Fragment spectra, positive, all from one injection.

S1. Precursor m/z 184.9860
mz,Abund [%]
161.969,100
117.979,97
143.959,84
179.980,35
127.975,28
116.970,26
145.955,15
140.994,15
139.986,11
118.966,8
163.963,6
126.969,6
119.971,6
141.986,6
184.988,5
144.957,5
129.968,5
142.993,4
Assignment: Likely inorganic or metal-containing ion. Eluted at 881 s.

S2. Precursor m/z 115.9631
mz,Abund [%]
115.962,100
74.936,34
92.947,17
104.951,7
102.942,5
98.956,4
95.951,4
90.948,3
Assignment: Likely inorganic or metal-containing ion. A better scan would help confirm this. Eluted at 881 s.

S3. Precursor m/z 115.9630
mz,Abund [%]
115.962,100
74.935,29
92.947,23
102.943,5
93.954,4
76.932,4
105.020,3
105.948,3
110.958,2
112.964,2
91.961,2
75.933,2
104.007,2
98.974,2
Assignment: Likely inorganic or metal-containing ion. Eluted at 882 s.

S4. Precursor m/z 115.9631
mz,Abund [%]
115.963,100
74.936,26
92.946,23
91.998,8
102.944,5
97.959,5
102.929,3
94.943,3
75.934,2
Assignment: Likely inorganic or metal-containing ion. A better scan would help confirm this. Eluted at 883 s.

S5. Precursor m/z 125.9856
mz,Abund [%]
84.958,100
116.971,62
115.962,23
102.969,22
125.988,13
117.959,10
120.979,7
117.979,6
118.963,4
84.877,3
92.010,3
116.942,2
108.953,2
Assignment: Likely inorganic or metal-containing ion. Eluted at 883 s.

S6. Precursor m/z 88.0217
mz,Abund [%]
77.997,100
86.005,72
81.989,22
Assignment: Tentative composition C3H6NS+. A better scan would help confirm this. Eluted at 884 s.

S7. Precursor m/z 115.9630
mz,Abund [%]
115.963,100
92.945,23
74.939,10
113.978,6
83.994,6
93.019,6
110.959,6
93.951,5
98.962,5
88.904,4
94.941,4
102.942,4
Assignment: Likely inorganic or metal-containing ion. A better scan would help confirm this. Eluted at 884 s.

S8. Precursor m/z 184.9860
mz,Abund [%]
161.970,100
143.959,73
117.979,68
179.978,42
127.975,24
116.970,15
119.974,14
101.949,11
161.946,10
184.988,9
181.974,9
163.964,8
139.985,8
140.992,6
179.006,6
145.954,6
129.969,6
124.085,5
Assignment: Likely inorganic or metal-containing ion. Eluted at 884 s.

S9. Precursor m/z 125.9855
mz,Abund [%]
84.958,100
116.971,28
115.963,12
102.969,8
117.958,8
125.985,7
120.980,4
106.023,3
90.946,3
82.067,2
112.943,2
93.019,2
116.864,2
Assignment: Likely inorganic or metal-containing ion. Eluted at 885 s.

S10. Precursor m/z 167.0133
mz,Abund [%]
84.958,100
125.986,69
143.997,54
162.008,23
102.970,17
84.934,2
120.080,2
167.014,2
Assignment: Likely manganese adduct ion: MnC6H10NO+. Eluted at 886 s.

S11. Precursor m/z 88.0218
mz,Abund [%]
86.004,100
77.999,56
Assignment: Ion formula C3H6NS+; adduct and structure open. A better scan would help confirm this. Eluted at 886 s.

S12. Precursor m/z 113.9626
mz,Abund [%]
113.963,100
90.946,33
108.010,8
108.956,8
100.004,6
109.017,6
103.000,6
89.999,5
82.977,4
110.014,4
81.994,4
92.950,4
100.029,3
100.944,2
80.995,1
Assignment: Likely iron adduct ion: FeC2H4NO+. A better scan would help confirm this. Eluted at 887 s.

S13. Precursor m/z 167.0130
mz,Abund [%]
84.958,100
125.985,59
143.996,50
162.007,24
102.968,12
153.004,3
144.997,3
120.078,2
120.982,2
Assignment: Likely inorganic or metal-containing ion. Eluted at 887 s.

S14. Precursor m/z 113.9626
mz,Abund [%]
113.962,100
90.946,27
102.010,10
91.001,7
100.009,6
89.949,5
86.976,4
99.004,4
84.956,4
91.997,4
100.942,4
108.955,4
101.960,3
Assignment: Likely iron adduct ion: FeC2H4NO+. A better scan would help confirm this. Eluted at 888 s.

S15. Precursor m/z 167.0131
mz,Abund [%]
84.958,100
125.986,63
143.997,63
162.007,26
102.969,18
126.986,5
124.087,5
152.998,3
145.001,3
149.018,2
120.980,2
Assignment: Likely inorganic or metal-containing ion. Eluted at 888 s.

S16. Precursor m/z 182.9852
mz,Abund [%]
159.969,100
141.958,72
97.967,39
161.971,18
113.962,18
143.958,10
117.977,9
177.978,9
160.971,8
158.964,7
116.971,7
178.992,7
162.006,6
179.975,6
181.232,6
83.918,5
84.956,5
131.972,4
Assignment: Likely inorganic or metal-containing ion. Eluted at 888 s.

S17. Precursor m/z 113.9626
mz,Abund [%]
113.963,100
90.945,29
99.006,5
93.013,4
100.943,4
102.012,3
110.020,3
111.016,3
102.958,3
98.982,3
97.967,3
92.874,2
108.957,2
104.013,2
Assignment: Likely inorganic or metal-containing ion. Eluted at 889 s.

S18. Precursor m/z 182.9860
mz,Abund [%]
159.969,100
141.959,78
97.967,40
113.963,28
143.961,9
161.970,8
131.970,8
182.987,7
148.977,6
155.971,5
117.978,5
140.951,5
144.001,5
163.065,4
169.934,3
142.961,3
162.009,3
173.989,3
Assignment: Likely inorganic or metal-containing ion. Eluted at 890 s.

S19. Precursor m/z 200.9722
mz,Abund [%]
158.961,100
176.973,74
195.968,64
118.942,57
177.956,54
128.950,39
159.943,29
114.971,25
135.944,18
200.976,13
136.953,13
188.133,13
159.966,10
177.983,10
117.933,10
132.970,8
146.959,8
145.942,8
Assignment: Likely inorganic or metal-containing ion. Eluted at 890 s.

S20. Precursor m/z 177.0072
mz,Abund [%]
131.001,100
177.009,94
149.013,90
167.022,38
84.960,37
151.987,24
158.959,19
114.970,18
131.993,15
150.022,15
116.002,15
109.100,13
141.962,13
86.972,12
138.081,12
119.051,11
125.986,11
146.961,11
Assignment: Likely metal adduct ion. A better scan would help confirm this. Eluted at 890 s.

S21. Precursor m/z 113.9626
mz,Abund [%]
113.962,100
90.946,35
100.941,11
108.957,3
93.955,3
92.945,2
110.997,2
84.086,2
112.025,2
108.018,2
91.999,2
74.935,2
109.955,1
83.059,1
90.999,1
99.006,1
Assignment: Likely iron adduct ion: FeC2H4NO+. A better scan would help confirm this. Eluted at 890 s.

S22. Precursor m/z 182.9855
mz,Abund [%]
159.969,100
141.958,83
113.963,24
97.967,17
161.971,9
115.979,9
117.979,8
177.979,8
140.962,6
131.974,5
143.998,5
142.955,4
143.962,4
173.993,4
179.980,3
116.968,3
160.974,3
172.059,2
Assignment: Likely inorganic or metal-containing ion. Eluted at 891 s.

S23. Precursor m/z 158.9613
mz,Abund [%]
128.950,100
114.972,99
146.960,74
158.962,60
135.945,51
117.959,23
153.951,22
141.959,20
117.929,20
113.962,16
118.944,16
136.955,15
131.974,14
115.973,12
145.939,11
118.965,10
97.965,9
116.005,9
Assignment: Likely inorganic or metal-containing ion. Eluted at 891 s.

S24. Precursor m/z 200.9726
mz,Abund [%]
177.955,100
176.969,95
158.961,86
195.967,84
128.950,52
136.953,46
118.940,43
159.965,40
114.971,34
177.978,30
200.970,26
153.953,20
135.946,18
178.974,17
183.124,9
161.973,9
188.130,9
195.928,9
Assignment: Likely inorganic or metal-containing ion. Eluted at 891 s.

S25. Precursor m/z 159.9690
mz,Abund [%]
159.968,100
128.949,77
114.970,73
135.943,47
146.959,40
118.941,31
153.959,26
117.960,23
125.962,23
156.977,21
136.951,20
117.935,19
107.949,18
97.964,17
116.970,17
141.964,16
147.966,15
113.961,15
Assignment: Tentative composition C4H2NO4S+. A better scan would help confirm this. Much of the strong signal is not assigned to this ion. Eluted at 892 s.

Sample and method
Species: Mus musculus
MS platform: maXis
Sample: method: reverse phase C18, ESI positive, maXis Impact HD; extract: ethanol-water (9:1); treatment: normal chow diet; genotype: Iga knockout; material: feces; antibiotics: none; health: NASH, adenomas, no IgA; strain: C57Bl/6; time: 11 months
Study: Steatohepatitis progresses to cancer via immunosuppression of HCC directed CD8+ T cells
